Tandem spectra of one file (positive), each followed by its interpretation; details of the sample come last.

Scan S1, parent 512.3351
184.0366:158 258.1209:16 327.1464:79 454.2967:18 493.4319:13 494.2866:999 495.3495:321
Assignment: The ion is C24H51NO8P+. This scan alone may not settle the call. Much of the strong signal is not assigned to this ion. Retention 6.7 min.

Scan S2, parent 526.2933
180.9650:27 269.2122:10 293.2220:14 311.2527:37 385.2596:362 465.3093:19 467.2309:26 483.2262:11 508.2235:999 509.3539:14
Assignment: Ion formula probably C27H45NO7P+. This scan alone may not settle the call. Much of the strong signal is not assigned to this ion. Retention 6.7 min.

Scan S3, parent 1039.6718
104.1071:554[C5H14NO+] 105.1103:18 125.0001:33 184.0737:999[C5H15NO4P+] 185.0774:32 258.1107:32 337.2746:26 502.3304:169 503.3338:36 520.3410:818 521.3439:172 534.3569:11
Assignment: Ion formula probably C52H101N2O14P2+. Likely class: Glycerophospholipids. Retention 6.9 min.

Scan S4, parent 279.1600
104.1070:40 149.0235:999[C8H5O3+] 149.0541:15 184.0734:54 205.0851:15 240.1001:78 261.2218:18
Assignment: [M+H]+ of C16H22O4; a weak lead is Dibutyl phthalate, CCCCOC(=O)c1ccccc1C(=O)OCCCC or something close to it. Retention 7.0 min.
Structure candidates for C16H22O4 [M+H]+, most likely first: Dibutyl phthalate, CCCCOC(=O)c1ccccc1C(=O)OCCCC, p=0.51 | Diisobutyl phthalate, CC(C)COC(=O)c1ccccc1C(=O)OCC(C)C, p=0.07 | MEHP, CCCCC(CC)COC(=O)c1ccccc1C(=O)O, p=0.05 | none of these, p=0.37

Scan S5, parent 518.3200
104.1071:20 146.9822:600[C2H5NaO4P+] 184.0739:11 313.2745:375[C19H37O3+] 335.2565:23 459.2493:999[C21H41NaO7P+ (C3H9N lost)] 518.3226:351[C24H50NNaO7P+ precursor]
Assignment: Tentatively the lipid LPC 16:0 (C24H50NO7P, [M+Na]+). Retention 7.2 min.

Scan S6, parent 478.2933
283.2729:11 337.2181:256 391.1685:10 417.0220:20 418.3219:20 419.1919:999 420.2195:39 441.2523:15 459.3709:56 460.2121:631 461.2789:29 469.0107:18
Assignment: The ion is C23H45NO7P+. This scan alone may not settle the call. Much of the strong signal is not assigned to this ion. Retention 7.2 min.

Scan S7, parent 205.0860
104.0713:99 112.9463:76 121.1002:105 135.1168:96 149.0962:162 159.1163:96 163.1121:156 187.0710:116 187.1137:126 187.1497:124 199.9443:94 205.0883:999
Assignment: Ion formula probably C12H13O3+. Retention 7.2 min.

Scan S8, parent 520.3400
104.1070:339[C5H14NO+] 125.0000:11 146.9821:61 184.0737:999[C5H15NO4P+] 258.1107:22 313.2745:10 314.2774:19 315.2801:19 337.2744:18 460.2523:28 461.2547:50 502.3303:85[C26H49NO6P+ (H2O lost)] 520.3403:174[C26H51NO7P+ precursor]
Assignment: C26H51NO7P+; most likely C26H50NO7P as [M+H]+. No structure assigned. Retention 7.3 min.

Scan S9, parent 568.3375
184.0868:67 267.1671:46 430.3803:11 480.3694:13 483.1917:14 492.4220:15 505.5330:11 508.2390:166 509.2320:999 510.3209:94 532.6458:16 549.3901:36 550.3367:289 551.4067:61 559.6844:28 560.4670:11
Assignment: Ion formula probably C28H52NNaO7P+. This scan alone may not settle the call. Much of the strong signal is not assigned to this ion. Retention 7.4 min.

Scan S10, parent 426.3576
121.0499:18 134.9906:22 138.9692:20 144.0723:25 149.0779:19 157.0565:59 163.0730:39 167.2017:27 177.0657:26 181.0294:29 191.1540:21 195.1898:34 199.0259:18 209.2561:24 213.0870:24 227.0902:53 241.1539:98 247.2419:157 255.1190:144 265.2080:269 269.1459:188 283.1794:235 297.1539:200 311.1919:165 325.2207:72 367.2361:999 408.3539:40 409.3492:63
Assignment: Ion formula probably C25H48NO4+. Much of the strong signal is not assigned to this ion. Retention 7.5 min.

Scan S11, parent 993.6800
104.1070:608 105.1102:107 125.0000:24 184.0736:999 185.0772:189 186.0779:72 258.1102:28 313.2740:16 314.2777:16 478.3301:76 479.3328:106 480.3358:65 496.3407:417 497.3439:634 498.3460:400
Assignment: Ion formula probably C48H101N2O14P2+. The selected precursor is its M+2 isotope peak. Retention 7.6 min.

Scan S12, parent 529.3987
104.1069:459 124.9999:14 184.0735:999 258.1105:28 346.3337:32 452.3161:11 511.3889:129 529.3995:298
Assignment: Mass differences fit H2O to 511.3889. Ranked ion formulas (unconfirmed): C32H53N2O4+ (89% of fragment height). The first would be C32H52N2O4 as [M+H]+. Assuming C32H53N2O4+: peaks explained: 511.3889 C32H51N2O3+, 104.1069 C5H14NO+. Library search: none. Retention 7.7 min.

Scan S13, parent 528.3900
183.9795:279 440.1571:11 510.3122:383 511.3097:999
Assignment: Ion formula probably C29H54NO7+. This scan alone may not settle the call. Much of the strong signal is not assigned to this ion. Retention 7.7 min.

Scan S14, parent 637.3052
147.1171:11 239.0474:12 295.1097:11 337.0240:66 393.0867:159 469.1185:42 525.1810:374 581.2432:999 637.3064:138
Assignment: Mass differences fit C4H8 to 581.2432. Ranked ion formulas (unconfirmed): C29H49O15+ (92% of fragment height). The first would be C29H48O15 as [M+H]+. Assuming C29H49O15+: fragments: 581.2432 C25H41O15+, 525.1810 C21H33O15+, 469.1185 C17H25O15+, 393.0867 C11H21O15+, 337.0240 C7H13O15+. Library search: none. Retention 7.8 min.

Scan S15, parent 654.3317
115.8667:46 129.9597:59 149.9289:47 181.0256:54[C5H10O5P+] 184.0739:153[C5H15NO4P+] 296.0443:54[C9H16NO6P2+] 304.2579:53 313.1202:75[C15H22O5P+] 338.1843:58 369.1829:665[C19H30O5P+] 393.0877:83[C15H23O8P2+] 458.5222:52 461.2614:51 469.1016:65 525.1770:316 530.1068:60 542.2065:151[C25H38NO8P2+] 557.4514:65 581.2430:999[C29H43O8P2+ (C4H11N lost)] 598.2701:799[C29H46NO8P2+ (C4H8 lost)] 637.3064:608[C33H51O8P2+ (NH3 lost)] 654.3319:700[C33H54NO8P2+ precursor]
Assignment: Ion formula probably C33H54NO8P2+. This scan alone may not settle the call. Retention 7.8 min.

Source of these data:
Sample origin: Homo sapiens
Instrument: LTQ Velos ETD
Study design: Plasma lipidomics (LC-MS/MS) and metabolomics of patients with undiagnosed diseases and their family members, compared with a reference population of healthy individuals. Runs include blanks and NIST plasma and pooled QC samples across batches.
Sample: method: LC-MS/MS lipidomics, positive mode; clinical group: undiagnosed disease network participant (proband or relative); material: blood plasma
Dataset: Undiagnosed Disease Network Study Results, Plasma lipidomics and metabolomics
